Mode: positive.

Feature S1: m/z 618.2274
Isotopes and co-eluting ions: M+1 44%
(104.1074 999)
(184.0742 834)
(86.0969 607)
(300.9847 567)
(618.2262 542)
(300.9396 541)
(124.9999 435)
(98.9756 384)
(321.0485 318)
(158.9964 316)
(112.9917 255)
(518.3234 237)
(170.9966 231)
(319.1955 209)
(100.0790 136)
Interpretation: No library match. No confident formula. Small ions: 104.1074 C5H14NO+, 86.0969 C5H12N+. Possible markers: 104.1074 (choline). tR 8.7 min. CE 40.

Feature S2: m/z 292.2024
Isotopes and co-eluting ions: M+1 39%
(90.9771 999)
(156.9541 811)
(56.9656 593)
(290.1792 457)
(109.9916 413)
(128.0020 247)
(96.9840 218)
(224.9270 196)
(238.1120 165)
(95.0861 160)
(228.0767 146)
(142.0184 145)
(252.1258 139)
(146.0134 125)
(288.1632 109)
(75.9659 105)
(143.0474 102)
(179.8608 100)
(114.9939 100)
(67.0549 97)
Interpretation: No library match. No confident formula. Small ions: 95.0861 C7H11+, 67.0549 C5H7+. tR 8.9 min. CE 40.

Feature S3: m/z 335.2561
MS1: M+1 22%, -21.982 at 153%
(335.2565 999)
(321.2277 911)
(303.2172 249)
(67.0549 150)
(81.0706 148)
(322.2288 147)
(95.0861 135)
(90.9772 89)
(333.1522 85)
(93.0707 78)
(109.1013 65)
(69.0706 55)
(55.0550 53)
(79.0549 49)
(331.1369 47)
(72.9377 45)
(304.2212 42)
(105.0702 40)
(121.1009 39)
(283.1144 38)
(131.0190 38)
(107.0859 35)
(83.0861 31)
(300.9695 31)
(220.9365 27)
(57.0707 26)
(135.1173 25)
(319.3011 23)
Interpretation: Composition C19H36NaO3+; not identified further. Another ion of the same compound would help confirm this. tR 9.1 min. CE 40.

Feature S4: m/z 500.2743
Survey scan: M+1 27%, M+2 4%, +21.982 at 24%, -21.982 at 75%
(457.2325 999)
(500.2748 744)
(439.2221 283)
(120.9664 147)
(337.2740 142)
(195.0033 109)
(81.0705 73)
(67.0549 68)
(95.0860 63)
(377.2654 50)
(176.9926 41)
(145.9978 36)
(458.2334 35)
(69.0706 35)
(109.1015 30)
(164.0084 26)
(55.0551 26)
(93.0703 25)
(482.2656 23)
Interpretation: A weak lead: LPE 18:2, C23H44NO7P, [M+Na]+. tR 8.9 min. CE 40.
Peak formulas, by exact mass: 500.2748 precursor; 457.2325 C21H39NaO7P+ loss of C2H5N; 439.2221 C21H37NaO6P+ loss of C2H7NO; 337.2740 C21H37O3+ loss of C2H7NNaO4P; 195.0033 C3H9NaO6P+; 176.9926 C3H7NaO5P+; 95.0860 C7H11+; 81.0705 C6H9+; 67.0549 C5H7+

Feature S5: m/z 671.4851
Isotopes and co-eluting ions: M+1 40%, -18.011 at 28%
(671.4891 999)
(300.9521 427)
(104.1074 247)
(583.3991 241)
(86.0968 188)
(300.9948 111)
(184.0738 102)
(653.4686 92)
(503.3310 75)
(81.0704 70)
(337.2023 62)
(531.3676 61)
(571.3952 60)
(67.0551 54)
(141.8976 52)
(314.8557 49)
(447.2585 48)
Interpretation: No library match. No confident formula. Small ions: 104.1074 C5H14NO+, 86.0968 C5H12N+, 81.0704 C6H9+, 67.0551 C5H7+. Possible markers: 104.1074 (choline). tR 9.1 min. CE 40.

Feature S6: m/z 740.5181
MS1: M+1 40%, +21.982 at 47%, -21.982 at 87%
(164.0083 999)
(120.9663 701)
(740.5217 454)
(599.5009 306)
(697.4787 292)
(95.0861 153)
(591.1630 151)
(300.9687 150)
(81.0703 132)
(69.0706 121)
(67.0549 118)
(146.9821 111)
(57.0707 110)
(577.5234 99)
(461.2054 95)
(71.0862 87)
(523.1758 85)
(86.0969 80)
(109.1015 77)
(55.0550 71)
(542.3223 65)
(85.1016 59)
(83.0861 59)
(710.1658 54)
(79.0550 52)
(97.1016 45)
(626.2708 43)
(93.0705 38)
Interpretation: Ion C39H76NNaO8P+, likely [M+Na]+ of C39H76NO8P; structure open. Likely class: Glycerophospholipids. tR 9.0 min. CE 40.
Peak formulas, by exact mass: 740.5217 precursor; 697.4787 C37H71NaO8P+ loss of C2H5N; 599.5009 C37H68NaO4+ loss of C2H8NO4P; 542.3223 C26H50NNaO7P+ loss of C13H26O; 164.0083 C2H8NNaO4P+; 146.9821 C2H5NaO4P+; 109.1015 C8H13+; 97.1016 C7H13+; 95.0861 C7H11+; 86.0969 C5H12N+; 85.1016 C6H13+; 83.0861 C6H11+; 81.0703 C6H9+; 79.0550 C6H7+; 71.0862 C5H11+; 69.0706 C5H9+; 67.0549 C5H7+; 57.0707 C4H9+; 55.0550 C4H7+

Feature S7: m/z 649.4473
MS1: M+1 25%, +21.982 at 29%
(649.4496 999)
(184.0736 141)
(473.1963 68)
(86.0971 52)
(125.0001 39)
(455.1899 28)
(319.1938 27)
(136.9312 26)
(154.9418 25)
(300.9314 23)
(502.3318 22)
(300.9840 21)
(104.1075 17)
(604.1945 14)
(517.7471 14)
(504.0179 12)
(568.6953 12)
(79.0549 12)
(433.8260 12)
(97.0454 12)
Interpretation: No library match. No confident formula. Small ions: 104.1075 C5H14NO+, 86.0971 C5H12N+, 79.0549 C6H7+. tR 9.0 min. CE 40.

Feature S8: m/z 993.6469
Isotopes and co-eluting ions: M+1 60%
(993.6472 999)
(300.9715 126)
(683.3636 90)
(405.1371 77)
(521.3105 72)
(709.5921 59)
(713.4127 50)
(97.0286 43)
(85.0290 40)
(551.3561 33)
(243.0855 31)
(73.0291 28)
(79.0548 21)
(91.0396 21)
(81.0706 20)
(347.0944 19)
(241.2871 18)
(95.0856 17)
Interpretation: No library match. No confident formula. Small ions: 97.0286 C5H5O2+, 95.0856 C7H11+, 91.0396 C3H7O3+, 85.0290 C4H5O2+, 81.0706 C6H9+, 79.0548 C6H7+, 73.0291 C3H5O2+. tR 9.1 min. CE 40.

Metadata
Species: Triticum aestivum
MS platform: Thermo Q Exactive HF-X Orbitrap
Extract: 80% methanol
Method: positive polarity, C18
Material: grain
Strain: Zhengmai 7698
Sample: cultivar: ZM7698; sample source: wheat grains
Study: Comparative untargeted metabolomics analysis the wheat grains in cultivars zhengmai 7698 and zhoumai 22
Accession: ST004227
